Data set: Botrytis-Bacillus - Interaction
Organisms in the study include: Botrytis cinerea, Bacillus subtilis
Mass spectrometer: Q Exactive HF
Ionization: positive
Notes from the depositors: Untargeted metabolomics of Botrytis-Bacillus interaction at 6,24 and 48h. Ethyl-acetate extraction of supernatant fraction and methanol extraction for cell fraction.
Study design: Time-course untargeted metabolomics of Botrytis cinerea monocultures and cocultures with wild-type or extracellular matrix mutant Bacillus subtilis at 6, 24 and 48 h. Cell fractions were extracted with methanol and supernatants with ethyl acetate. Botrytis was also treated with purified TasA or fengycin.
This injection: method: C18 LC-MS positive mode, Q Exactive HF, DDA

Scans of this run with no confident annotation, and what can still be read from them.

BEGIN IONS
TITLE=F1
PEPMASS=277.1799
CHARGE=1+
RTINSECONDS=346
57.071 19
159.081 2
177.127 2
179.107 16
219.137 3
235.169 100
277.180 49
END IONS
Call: [M+H]+ of C17H24O3; a weak lead is (2,6-ditert-butyl-4-formylphenyl) acetate, CC(=O)Oc1c(C(C)(C)C)cc(C=O)cc1C(C)(C)C or something close to it.
Chance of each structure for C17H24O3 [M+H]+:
- (2,6-ditert-butyl-4-formylphenyl) acetate, CC(=O)Oc1c(C(C)(C)C)cc(C=O)cc1C(C)(C)C (21%)
- (2,4-ditert-butyl-6-formylphenyl) acetate, CC(=O)Oc1c(C=O)cc(C(C)(C)C)cc1C(C)(C)C (5%)
- (3,6-ditert-butyl-2-formylphenyl) acetate, CC(=O)Oc1c(C(C)(C)C)ccc(C(C)(C)C)c1C=O (3%)
- CC(=O)OC=C1C=C(C(C)(C)C)C(=O)C(C(C)(C)C)=C1 (3%)
- not listed (68%)
Peaks:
- 57.071 = C4H9+
- 179.107 = C11H15O2+ loss of C6H10O
- 235.169 = C15H23O2+ loss of C2H2O
- 277.180 = C17H25O3+ precursor

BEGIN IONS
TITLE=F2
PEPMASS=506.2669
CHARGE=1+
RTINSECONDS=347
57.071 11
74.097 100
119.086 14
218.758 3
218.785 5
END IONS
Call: Candidate ion formulas, none certain: C27H41NO6P+ 0.56. Top candidate: [M+H]+ of C27H40NO6P. Under C27H41NO6P+: fragments: 119.086 C9H11+, 74.097 C4H12N+, 57.071 C4H9+. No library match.

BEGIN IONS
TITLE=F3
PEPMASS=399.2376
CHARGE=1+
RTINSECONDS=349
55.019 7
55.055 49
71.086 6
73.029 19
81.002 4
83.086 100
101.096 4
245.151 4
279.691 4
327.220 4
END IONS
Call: Likely formula C21H34O7 ([M+H]+, ion C21H35O7+).
Peaks:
- 55.019 = C3H3O+
- 55.055 = C4H7+
- 71.086 = C5H11+
- 73.029 = C3H5O2+
- 83.086 = C6H11+
- 101.096 = C6H13O+

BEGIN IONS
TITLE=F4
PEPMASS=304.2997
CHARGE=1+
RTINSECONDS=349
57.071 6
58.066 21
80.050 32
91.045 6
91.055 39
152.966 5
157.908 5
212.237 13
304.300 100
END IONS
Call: [M]+ of C21H38N; a weak lead is Benzododecinium, CCCCCCCCCCCC[N+](C)(C)Cc1ccccc1 or something close to it.
Chance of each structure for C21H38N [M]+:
- Benzododecinium, CCCCCCCCCCCC[N+](C)(C)Cc1ccccc1 (69%)
- Cetylpyridinium, CCCCCCCCCCCCCCCC[n+]1ccccc1 (6%)
- not listed (25%)
Peaks:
- 57.071 = C4H9+
- 58.066 = C3H8N+
- 80.050 = C5H6N+
- 91.055 = C7H7+
- 212.237 = C14H30N+ loss of C7H8
- 304.300 = C21H38N+ precursor

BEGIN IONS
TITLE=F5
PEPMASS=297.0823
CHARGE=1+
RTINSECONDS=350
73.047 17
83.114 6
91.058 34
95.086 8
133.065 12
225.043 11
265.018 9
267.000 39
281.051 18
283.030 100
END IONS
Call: Reads as iron adduct ion (FeC10H25O4S+).

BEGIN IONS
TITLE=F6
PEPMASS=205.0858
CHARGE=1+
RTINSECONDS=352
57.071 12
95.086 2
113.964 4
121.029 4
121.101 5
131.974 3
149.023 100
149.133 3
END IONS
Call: [M+H-H2O]+ of C12H14O4; best candidate, uncertain: Monobutyl phthalate, CCCCOC(=O)c1ccccc1C(=O)O.
Chance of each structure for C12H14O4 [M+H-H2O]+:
- Monobutyl phthalate, CCCCOC(=O)c1ccccc1C(=O)O (56%)
- not listed (44%)
Peaks:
- 57.071 = C4H9+
- 121.029 = C7H5O2+ loss of C5H8O
- 121.101 = C9H13+ loss of C3O3
- 149.023 = C8H5O3+ loss of C4H8

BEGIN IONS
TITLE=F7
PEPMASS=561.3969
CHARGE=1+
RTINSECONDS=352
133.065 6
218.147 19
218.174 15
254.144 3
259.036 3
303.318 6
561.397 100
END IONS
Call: Composition C28H58NaO9+; not identified further. Another ion of the same compound would help confirm this.

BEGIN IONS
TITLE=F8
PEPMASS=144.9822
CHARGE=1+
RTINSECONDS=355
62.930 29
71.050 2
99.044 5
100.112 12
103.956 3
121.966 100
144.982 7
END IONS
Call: Likely inorganic or metal-containing ion.

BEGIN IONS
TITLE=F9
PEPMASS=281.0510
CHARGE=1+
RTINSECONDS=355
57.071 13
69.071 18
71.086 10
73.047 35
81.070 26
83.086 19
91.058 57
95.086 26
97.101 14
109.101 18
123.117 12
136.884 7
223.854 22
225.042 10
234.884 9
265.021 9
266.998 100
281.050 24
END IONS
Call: Likely siloxane background ion.

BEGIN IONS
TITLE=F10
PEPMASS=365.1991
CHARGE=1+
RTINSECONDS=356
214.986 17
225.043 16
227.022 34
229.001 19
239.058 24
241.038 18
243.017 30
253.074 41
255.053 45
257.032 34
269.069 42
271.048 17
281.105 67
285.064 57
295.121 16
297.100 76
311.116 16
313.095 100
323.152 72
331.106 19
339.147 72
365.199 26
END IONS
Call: Reads as iron adduct ion (FeC16H37O5+).

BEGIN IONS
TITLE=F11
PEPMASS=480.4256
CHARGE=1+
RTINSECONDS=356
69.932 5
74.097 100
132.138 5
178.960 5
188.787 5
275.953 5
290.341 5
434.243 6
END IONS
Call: Best ion formula, uncertain: C26H58NO6+. A better scan would help confirm this.

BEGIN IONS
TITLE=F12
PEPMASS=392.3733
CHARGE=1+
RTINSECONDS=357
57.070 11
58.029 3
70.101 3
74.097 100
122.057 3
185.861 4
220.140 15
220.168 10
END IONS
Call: Best ion formula, uncertain: C22H50NO4+. A better scan would help confirm this.
Peaks:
- 57.070 = C4H9+
- 74.097 = C4H12N+

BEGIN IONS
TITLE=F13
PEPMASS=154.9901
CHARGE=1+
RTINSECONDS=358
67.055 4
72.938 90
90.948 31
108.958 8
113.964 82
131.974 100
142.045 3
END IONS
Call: Likely inorganic or metal-containing ion.

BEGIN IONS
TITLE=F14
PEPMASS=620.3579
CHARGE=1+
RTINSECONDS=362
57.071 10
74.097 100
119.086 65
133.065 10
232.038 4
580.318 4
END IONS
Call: Small ions: 119.086 C9H11+, 74.097 C4H12N+. Candidate ion formulas, none certain: C37H50NO7+ 0.47. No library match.

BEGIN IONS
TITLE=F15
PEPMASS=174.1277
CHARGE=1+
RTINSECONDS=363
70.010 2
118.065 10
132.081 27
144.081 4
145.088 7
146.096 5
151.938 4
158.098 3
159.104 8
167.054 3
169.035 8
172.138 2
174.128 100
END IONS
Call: [M+H]+ of C12H15N, probably 2,2,4-Trimethyl-1,2-dihydroquinoline, CC1=CC(C)(C)Nc2ccccc21. Likely class: Quinolines and derivatives.
Chance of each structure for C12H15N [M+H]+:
- 2,2,4-Trimethyl-1,2-dihydroquinoline, CC1=CC(C)(C)Nc2ccccc21 (84%)
- not listed (16%)
Peaks:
- 118.065 = C8H8N+ loss of C4H8
- 132.081 = C9H10N+ loss of C3H6
- 144.081 = C10H10N+ loss of C2H6
- 145.088 = C10H11N+•
- 146.096 = C10H12N+ loss of C2H4
- 159.104 = C11H13N+•
- 174.128 = C12H16N+ precursor
